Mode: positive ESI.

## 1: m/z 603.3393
97.1041 -> 4
125.0969 -> 22 = C8H13O+
153.0913 -> 12 = C9H13O2+
171.1060 -> 9
189.1122 -> 39 = C9H17O4+
190.1108 -> 5
227.1282 -> 100 = C12H19O4+
228.1309 -> 9
245.1391 -> 11 = C12H21O5+
379.2188 -> 5
380.2097 -> 4
397.2239 -> 47
398.2299 -> 6
415.2309 -> 30 = C21H35O8+
416.2394 -> 8
486.3182 -> 7
549.3043 -> 6 = C30H45O9+ (loss of 3 H2O)
567.3124 -> 6
585.3314 -> 7
586.3318 -> 5
-> Tentative composition C30H51O12+. Observed at 5.4 min.

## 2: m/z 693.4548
125.0945 -> 1 = C6H14NaO+
189.1127 -> 3 = C9H17O4+
209.0797 -> 2
211.0947 -> 9 = C9H16NaO4+
212.0964 -> 1
227.1288 -> 5
437.2138 -> 15 = C21H34NaO8+
438.2174 -> 3
483.3625 -> 3
484.3765 -> 1
505.3500 -> 19
506.3515 -> 5
507.3528 -> 1
691.4409 -> 7
691.5102 -> 2
693.4552 -> 100 = precursor
-> Tentative composition C37H66NaO10+. Observed at 8.0 min.

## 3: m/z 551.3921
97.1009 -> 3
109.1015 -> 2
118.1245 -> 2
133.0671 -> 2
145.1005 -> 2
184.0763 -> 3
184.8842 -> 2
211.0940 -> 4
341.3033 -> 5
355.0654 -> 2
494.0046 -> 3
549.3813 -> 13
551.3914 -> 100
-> Low-mass fragments fit 145.1005 C11H13+, 109.1015 C8H13+, 97.1009 C7H13+. Observed at 8.1 min.

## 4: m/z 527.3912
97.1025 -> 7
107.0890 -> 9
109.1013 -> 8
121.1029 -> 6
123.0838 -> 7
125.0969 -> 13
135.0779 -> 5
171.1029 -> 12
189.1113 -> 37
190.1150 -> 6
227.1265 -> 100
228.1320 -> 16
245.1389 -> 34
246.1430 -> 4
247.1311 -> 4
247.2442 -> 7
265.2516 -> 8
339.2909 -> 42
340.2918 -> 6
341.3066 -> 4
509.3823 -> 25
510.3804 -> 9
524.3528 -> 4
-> Mass differences fit H2O to 509.3823. Low-mass fragments fit 109.1013 C8H13+. Observed at 7.7 min.

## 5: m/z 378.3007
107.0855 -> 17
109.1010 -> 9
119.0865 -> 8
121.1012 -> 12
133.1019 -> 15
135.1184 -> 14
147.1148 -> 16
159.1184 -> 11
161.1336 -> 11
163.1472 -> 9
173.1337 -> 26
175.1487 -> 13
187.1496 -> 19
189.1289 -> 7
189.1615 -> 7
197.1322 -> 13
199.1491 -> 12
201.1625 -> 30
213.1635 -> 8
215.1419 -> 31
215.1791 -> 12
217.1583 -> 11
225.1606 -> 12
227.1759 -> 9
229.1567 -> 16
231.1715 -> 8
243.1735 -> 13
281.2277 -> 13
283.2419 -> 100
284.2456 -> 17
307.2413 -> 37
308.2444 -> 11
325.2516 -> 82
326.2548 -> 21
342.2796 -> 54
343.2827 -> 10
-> Mass differences fit 2 H2O to 342.2796. Tentative formulas, best first: C23H40NO3+ (44% of fragment height). The first would be C23H39NO3 as [M+H]+. Under C23H40NO3+: fragments: 342.2796 C23H36NO+, 325.2516 C23H33O+, 307.2413 C23H31+, 283.2419 C21H31+, 217.1583 C15H21O+, 215.1791 C16H23+, 197.1322 C15H17+, 175.1487 C13H19+, 163.1472 C12H19+, 133.1019 C10H13+, 121.1012 C9H13+, 109.1010 C8H13+, 107.0855 C8H11+. Observed at 4.7 min.

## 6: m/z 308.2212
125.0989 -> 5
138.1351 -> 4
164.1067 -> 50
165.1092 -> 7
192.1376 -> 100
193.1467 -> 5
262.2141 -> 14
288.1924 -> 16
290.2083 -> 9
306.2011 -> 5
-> Tentative formulas, best first: C18H30NO3+ (34% of fragment height). Under C18H30NO3+: assigned ions: 192.1376 C12H18NO+, 164.1067 C10H14NO+. Observed at 5.8 min.

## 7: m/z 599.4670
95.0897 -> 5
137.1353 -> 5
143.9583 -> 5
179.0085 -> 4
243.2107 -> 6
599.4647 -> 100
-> Tentative composition C38H63O5+. Observed at 9.9 min.

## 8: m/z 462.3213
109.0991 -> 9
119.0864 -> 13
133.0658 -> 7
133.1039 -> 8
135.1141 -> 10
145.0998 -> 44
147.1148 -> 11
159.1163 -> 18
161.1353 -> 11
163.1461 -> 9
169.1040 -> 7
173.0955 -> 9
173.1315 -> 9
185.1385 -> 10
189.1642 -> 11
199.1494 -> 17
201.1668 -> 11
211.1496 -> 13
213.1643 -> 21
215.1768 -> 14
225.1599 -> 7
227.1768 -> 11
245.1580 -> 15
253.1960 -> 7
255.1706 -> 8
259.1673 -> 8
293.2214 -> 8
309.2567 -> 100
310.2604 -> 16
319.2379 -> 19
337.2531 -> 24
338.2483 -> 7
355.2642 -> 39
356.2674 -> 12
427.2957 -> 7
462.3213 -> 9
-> Low-mass fragments fit 159.1163 C12H15+. Observed at 5.2 min.

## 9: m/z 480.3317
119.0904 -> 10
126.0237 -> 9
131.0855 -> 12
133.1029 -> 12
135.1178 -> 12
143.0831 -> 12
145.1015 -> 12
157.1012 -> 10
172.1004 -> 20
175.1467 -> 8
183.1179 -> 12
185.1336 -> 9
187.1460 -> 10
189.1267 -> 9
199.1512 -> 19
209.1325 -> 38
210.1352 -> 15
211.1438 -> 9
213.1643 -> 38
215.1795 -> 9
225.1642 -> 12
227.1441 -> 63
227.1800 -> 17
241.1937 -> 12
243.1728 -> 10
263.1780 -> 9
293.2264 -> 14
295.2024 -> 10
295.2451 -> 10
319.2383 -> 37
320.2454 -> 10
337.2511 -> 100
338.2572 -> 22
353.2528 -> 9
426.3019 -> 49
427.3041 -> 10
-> Low-mass fragments fit 157.1012 C12H13+, 145.1015 C11H13+, 131.0855 C10H11+. Observed at 4.8 min.

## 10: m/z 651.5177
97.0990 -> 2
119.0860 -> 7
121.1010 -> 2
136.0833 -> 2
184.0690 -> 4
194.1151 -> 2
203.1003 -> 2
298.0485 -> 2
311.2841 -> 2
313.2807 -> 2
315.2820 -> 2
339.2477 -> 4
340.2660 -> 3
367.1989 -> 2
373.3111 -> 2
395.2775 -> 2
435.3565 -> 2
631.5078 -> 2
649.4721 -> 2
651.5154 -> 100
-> Low-mass fragments fit 121.1010 C9H13+, 119.0860 C9H11+. Observed at 8.7 min.

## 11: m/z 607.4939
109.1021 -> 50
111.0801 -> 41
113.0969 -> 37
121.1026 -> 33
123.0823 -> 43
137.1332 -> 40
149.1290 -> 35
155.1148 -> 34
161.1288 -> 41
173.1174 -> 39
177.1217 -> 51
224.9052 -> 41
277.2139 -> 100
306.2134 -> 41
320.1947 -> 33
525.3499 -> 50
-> Tentative composition C37H67O6+. Observed at 7.9 min.

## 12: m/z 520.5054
139.0438 -> 5
147.0643 -> 4
183.9994 -> 4
207.2067 -> 4
252.2693 -> 18 = C17H34N+
264.2679 -> 100 = C18H34N+
265.2717 -> 20
282.2827 -> 21
314.8063 -> 5
-> Probably Cer 34:1;O2, C34H67NO3, as [M+H-H2O]+. Observed at 9.3 min.

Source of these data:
Species named by the depositors: Chordata
Mass spectrometer: maXis
Material: feces (bile acid extract)
Animal group: birds
Method: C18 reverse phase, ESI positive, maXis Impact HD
Health: no disease reported
Extract: methanol (100%)
Dataset: TEST Bile Acids
